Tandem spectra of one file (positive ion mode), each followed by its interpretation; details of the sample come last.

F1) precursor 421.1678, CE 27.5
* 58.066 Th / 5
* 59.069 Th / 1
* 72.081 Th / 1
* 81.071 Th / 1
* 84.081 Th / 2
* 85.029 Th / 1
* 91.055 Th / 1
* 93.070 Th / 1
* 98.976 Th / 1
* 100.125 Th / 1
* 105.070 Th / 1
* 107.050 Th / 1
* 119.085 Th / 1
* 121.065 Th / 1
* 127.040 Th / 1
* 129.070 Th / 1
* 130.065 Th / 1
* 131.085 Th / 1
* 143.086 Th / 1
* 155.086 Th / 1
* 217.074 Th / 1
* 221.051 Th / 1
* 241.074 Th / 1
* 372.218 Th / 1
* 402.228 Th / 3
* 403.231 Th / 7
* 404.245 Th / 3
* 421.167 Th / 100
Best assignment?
Small ions: 155.086 C12H11+, 143.086 C11H11+, 131.085 C10H11+, 130.065 C9H8N+, 129.070 C10H9+, 127.040 C6H7O3+, 119.085 C9H11+, 107.050 C7H7O+, 105.070 C8H9+, 93.070 C7H9+, 91.055 C7H7+, 85.029 C4H5O2+, 84.081 C5H10N+, 81.071 C6H9+, 72.081 C4H10N+, 58.066 C3H8N+.

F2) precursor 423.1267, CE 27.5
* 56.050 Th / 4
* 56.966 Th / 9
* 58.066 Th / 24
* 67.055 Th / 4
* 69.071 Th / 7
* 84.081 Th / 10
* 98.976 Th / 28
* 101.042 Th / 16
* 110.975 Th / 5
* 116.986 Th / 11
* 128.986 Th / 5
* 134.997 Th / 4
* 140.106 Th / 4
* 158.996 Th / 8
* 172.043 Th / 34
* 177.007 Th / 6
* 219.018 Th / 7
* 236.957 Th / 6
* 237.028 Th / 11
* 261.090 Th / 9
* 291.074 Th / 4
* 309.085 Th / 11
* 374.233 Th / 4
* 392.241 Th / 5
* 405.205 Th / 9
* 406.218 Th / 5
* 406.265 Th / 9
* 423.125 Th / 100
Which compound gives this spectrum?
Small ions: 84.081 C5H10N+, 69.071 C5H9+, 67.055 C5H7+, 58.066 C3H8N+, 56.050 C3H6N+.

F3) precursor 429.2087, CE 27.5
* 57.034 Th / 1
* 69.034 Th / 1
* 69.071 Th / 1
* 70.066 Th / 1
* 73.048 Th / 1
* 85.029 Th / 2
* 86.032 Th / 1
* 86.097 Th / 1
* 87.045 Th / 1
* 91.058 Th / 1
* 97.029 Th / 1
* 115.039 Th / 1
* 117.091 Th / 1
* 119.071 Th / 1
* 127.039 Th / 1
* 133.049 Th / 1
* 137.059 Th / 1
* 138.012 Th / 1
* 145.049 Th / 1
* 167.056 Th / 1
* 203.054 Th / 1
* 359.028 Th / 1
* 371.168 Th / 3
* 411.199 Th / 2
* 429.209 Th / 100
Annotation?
Mass differences fit H2O to 411.199. Small ions: 127.039 C6H7O3+, 119.071 C5H11O3+, 117.091 C6H13O2+, 115.039 C5H7O3+, 97.029 C5H5O2+, 87.045 C4H7O2+, 86.097 C5H12N+, 85.029 C4H5O2+, 70.066 C4H8N+, 69.071 C5H9+, 69.034 C4H5O+.

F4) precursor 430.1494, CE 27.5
* 91.054 Th / 5 (C7H7+)
* 105.070 Th / 7 (C8H9+)
* 107.049 Th / 9 (C7H7O+)
* 115.054 Th / 4
* 121.028 Th / 10 (C7H5O2+)
* 133.065 Th / 9 (C9H9O+)
* 138.055 Th / 5 (C7H8NO2+)
* 149.023 Th / 8 (C8H5O3+)
* 159.080 Th / 4 (C11H11O+)
* 161.060 Th / 5 (C10H9O2+)
* 163.039 Th / 18 (C9H7O3+)
* 166.050 Th / 14 (C8H8NO3+)
* 167.034 Th / 52 (C8H7O4+)
* 171.044 Th / 4 (C11H7O2+)
* 177.055 Th / 4 (C10H9O3+)
* 181.049 Th / 4 (C9H9O4+)
* 187.076 Th / 4
* 189.054 Th / 52 (C11H9O3+)
* 191.034 Th / 14 (C10H7O4+)
* 192.029 Th / 14 (C9H6NO4+)
* 205.086 Th / 16 (C12H13O3+)
* 215.070 Th / 12 (C13H11O3+)
* 233.081 Th / 94 (C13H13O4+)
* 234.084 Th / 4
* 251.091 Th / 100 (C13H15O5+)
* 354.096 Th / 11 (C19H16NO6+ loss of C3H8O2)
* 398.123 Th / 72 (C21H20NO7+ loss of CH4O)
* 399.128 Th / 5
What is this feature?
Ion formula probably C22H24NO8+.

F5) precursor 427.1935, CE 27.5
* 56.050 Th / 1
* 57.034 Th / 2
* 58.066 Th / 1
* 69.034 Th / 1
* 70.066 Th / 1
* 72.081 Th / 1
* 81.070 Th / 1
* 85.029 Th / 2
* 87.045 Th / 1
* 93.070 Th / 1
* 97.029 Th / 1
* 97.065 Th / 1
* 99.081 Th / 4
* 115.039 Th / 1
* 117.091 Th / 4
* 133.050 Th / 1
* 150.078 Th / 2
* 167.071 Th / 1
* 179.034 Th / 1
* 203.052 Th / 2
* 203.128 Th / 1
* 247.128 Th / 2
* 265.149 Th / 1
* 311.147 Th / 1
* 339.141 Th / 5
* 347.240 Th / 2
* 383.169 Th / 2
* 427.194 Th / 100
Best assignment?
Small ions: 150.078 C6H8N5+, 117.091 C6H13O2+, 115.039 C5H7O3+, 99.081 C6H11O+, 97.065 C6H9O+, 97.029 C5H5O2+, 93.070 C7H9+, 87.045 C4H7O2+, 85.029 C4H5O2+, 81.070 C6H9+, 72.081 C4H10N+, 70.066 C4H8N+, 69.034 C4H5O+, 58.066 C3H8N+, 57.034 C3H5O+, 56.050 C3H6N+.

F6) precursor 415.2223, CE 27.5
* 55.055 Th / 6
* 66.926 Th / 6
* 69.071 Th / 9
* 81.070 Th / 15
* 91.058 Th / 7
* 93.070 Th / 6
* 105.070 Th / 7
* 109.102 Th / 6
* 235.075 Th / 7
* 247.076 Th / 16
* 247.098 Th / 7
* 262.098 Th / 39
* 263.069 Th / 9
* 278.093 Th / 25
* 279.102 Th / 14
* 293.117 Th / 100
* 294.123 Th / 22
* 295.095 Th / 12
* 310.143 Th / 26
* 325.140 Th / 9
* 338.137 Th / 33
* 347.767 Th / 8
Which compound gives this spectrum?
Small ions: 109.102 C8H13+, 105.070 C8H9+, 93.070 C7H9+, 81.070 C6H9+, 69.071 C5H9+.

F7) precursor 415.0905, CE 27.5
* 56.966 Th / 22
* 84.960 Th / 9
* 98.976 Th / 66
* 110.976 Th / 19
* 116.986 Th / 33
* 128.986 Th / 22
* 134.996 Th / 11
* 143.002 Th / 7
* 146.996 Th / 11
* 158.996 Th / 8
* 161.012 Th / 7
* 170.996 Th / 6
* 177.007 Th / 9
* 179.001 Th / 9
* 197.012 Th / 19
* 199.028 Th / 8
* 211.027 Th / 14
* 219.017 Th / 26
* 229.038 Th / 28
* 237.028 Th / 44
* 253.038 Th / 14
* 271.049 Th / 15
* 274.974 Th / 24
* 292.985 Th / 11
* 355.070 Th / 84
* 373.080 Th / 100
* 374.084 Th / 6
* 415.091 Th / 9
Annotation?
Likely calcium adduct ion: CaC16H23O10+.

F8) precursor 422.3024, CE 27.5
* 60.082 Th / 12 (C3H10N+)
* 71.074 Th / 4
* 86.097 Th / 30 (C5H12N+)
* 98.984 Th / 4
* 104.107 Th / 100 (C5H14NO+)
* 125.000 Th / 20 (C2H6O4P+)
* 149.023 Th / 6
* 184.073 Th / 25 (C5H15NO4P+)
* 193.049 Th / 6
* 256.263 Th / 4
* 422.299 Th / 16 (precursor)
What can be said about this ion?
Ion formula probably C21H45NO5P+.
Ranked candidates for C21H45NO5P [M]+: CCCCCCCCCCCCCCCC(=O)OP(=O)(O)OCC[N+](C)(C)C 10%; something else 90%

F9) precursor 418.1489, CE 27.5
* 167.070 Th / 10 (C9H11O3+)
* 210.068 Th / 7
* 213.091 Th / 10 (C14H13O2+)
* 225.091 Th / 14 (C15H13O2+)
* 227.070 Th / 6 (C14H11O3+)
* 239.070 Th / 11 (C15H11O3+)
* 239.094 Th / 10
* 241.086 Th / 50 (C15H13O3+)
* 242.118 Th / 21 (C15H16NO2+)
* 253.086 Th / 13 (C16H13O3+)
* 255.065 Th / 9 (C15H11O4+)
* 255.090 Th / 8
* 267.089 Th / 6
* 269.081 Th / 26 (C16H13O4+)
* 270.087 Th / 11
* 270.113 Th / 31 (C16H16NO3+)
* 273.112 Th / 13 (C16H17O4+)
* 283.084 Th / 8
* 287.054 Th / 16
* 298.107 Th / 74 (C17H16NO4+)
* 301.106 Th / 24
* 326.102 Th / 50 (C18H16NO5+ loss of C3H8O3)
* 329.101 Th / 37
* 330.134 Th / 34 (C18H20NO5+ loss of C3H4O3)
* 340.118 Th / 12 (C19H18NO5+ loss of C2H6O3)
* 358.128 Th / 100 (C19H20NO6+ loss of C2H4O2)
* 359.133 Th / 9
* 418.150 Th / 14 (precursor)
Annotation?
Ion formula probably C21H24NO8+.

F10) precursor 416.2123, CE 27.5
* 57.034 Th / 6 (C3H5O+)
* 61.029 Th / 9 (C2H5O2+)
* 69.034 Th / 16 (C4H5O+)
* 81.034 Th / 6 (C5H5O+)
* 85.029 Th / 100 (C4H5O2+)
* 91.039 Th / 6 (C3H7O3+)
* 97.029 Th / 23 (C5H5O2+)
* 99.044 Th / 4
* 109.029 Th / 9 (C6H5O2+)
* 127.039 Th / 27 (C6H7O3+)
* 145.049 Th / 59 (C6H9O4+)
* 163.060 Th / 28 (C6H11O5+)
Best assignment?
[M+NH4]+ of C16H30O11; a weak lead is CCCCOC1OC(CO)C(OC2OC(CO)C(O)C(O)C2O)C(O)C1O or something close to it.
Ranked candidates for C16H30O11 [M+NH4]+: CCCCOC1OC(CO)C(OC2OC(CO)C(O)C(O)C2O)C(O)C1O 34%; something else 66%

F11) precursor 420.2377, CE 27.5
* 328.190 Th / 6 (C20H26NO3+ loss of C3H8O3)
* 402.227 Th / 100 (C23H32NO5+ loss of H2O)
* 403.230 Th / 7
* 420.238 Th / 75 (precursor)
What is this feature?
Ion formula probably C23H34NO6+.

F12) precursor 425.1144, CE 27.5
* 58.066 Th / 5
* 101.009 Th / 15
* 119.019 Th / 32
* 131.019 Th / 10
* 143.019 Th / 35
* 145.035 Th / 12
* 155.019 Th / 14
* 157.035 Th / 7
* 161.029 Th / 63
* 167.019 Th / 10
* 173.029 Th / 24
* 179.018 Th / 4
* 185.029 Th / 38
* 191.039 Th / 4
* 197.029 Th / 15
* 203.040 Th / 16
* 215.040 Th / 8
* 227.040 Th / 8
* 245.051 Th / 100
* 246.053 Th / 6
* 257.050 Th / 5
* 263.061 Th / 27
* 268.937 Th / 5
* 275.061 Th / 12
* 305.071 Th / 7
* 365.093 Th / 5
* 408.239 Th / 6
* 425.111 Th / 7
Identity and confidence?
Mass differences fit C6H10O5 to 263.061, C6H12O6 to 245.051, C12H20O10 to 101.009.

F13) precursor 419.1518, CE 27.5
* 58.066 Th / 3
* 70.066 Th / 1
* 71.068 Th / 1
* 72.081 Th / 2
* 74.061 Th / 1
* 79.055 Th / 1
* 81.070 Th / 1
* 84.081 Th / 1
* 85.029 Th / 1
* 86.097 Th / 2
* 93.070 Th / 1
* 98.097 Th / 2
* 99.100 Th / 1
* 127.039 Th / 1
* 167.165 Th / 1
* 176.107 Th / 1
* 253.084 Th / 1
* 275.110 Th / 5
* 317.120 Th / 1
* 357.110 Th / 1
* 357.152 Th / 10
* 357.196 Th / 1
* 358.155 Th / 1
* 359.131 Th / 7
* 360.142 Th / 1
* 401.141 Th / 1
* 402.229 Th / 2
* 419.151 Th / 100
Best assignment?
Candidate ion formulas, none certain: C20H21F2N4O4+ (81% of fragment height). The first would be C20H20F2N4O4 as [M+H]+. If C20H21F2N4O4+: fragments: 401.141 C20H19F2N4O3+, 359.131 C18H17F2N4O2+, 357.152 C19H19F2N4O+, 253.084 C17H11F2+, 176.107 C11H14NO+, 127.039 C6H7O3+, 98.097 C6H12N+, 93.070 C7H9+, 86.097 C5H12N+, 85.029 C4H5O2+, 84.081 C5H10N+, 81.070 C6H9+, 74.061 C3H8NO+, 72.081 C4H10N+, 70.066 C4H8N+, 58.066 C3H8N+. Mass differences fit C2H4O2 to 359.131.

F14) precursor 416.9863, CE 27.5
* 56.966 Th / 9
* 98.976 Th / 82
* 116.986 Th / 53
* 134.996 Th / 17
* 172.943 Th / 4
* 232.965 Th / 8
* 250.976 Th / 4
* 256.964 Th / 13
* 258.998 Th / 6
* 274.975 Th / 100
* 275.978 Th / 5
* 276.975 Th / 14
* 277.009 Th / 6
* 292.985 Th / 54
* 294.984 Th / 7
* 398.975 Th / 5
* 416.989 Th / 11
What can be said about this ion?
Likely calcium adduct ion: CaC15H9N2O10+.

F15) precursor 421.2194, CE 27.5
* 58.066 Th / 1
* 64.073 Th / 1
* 67.055 Th / 3 (C5H7+)
* 79.055 Th / 1 (C6H7+)
* 81.034 Th / 1 (C5H5O+)
* 81.071 Th / 1 (C6H9+)
* 91.055 Th / 1 (C7H7+)
* 93.070 Th / 1 (C7H9+)
* 95.050 Th / 1 (C6H7O+)
* 95.086 Th / 1 (C7H11+)
* 104.993 Th / 1
* 109.101 Th / 2 (C8H13+)
* 113.005 Th / 1
* 119.086 Th / 1 (C9H11+)
* 121.064 Th / 1 (C8H9O+)
* 151.039 Th / 1 (C8H7O3+)
* 157.101 Th / 1 (C12H13+)
* 185.134 Th / 1
* 192.947 Th / 1
* 240.031 Th / 1
* 274.974 Th / 1
* 329.210 Th / 1
* 338.968 Th / 1
* 351.141 Th / 1 (C16H24NaO7+ loss of C5H10)
* 389.097 Th / 2
* 390.063 Th / 2
* 421.219 Th / 100 (precursor)
Which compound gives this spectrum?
Ion formula probably C21H34NaO7+.

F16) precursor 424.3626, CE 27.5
* 55.055 Th / 7 (C4H7+)
* 57.071 Th / 70 (C4H9+)
* 58.066 Th / 3
* 67.055 Th / 9 (C5H7+)
* 69.071 Th / 7 (C5H9+)
* 71.086 Th / 52 (C5H11+)
* 72.081 Th / 14
* 81.070 Th / 7 (C6H9+)
* 83.086 Th / 5 (C6H11+)
* 85.102 Th / 32 (C6H13+)
* 89.060 Th / 100
* 91.055 Th / 3
* 93.070 Th / 4
* 95.086 Th / 5 (C7H11+)
* 97.102 Th / 5 (C7H13+)
* 99.117 Th / 7 (C7H15+)
* 105.070 Th / 4
* 107.070 Th / 4 (C4H11O3+)
* 109.102 Th / 5 (C8H13+)
* 111.117 Th / 4 (C8H15+)
* 113.133 Th / 5 (C8H17+)
* 133.086 Th / 62
* 151.096 Th / 6 (C6H15O4+)
* 177.112 Th / 10
* 195.121 Th / 5
* 239.149 Th / 38 (C10H23O6+)
* 406.257 Th / 4
* 407.337 Th / 34 (C22H47O6+ loss of NH3)
What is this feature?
[M+NH4]+ of C22H46O6; a weak lead is Laureth-5, CCCCCCCCCCCCOCCOCCOCCOCCOCCO or something close to it. Likely class: Organooxygen compounds.
Ranked candidates for C22H46O6 [M+NH4]+: Laureth-5, CCCCCCCCCCCCOCCOCCOCCOCCOCCO 68%; CCCCCC(C)CCCCCOCCOCCOCCOCCOCCO 7%; CCCCCCCCC(C)CCOCCOCCOCCOCCOCCO 6%; CCCCCCC(C)CCCCOCCOCCOCCOCCOCCO 3%; something else 16%

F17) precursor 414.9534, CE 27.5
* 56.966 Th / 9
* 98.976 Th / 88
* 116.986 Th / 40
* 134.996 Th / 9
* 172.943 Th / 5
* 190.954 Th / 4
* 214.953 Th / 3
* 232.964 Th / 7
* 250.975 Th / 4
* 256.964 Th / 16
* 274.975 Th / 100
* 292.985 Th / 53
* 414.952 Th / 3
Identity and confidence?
Likely inorganic or metal-containing ion.

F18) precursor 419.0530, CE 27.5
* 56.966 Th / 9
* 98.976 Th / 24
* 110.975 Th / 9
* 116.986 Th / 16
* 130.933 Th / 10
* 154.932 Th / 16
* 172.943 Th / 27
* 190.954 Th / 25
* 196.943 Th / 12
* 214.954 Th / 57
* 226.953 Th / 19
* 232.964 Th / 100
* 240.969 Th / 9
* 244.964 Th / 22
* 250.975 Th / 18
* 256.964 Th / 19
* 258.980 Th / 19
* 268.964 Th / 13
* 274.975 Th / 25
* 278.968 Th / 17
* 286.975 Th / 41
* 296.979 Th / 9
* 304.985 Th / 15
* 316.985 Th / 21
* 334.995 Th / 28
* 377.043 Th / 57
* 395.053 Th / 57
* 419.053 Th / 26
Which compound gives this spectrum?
Likely inorganic or metal-containing ion.

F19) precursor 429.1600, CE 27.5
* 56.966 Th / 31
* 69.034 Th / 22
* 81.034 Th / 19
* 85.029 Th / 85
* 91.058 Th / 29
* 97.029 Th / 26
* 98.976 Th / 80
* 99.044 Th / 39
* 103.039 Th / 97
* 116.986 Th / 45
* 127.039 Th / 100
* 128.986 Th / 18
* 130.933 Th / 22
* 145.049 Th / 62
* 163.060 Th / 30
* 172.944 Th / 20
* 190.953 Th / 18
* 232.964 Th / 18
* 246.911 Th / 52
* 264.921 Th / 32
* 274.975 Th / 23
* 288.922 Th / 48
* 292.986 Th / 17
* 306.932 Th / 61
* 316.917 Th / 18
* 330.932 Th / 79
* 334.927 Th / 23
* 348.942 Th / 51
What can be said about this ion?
Ion formula probably C16H29O13+. Much of the strong signal is not assigned to this ion.

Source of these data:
Organism listed for the study: Aconitum carmichaelii
Instrument: Q Exactive
Title: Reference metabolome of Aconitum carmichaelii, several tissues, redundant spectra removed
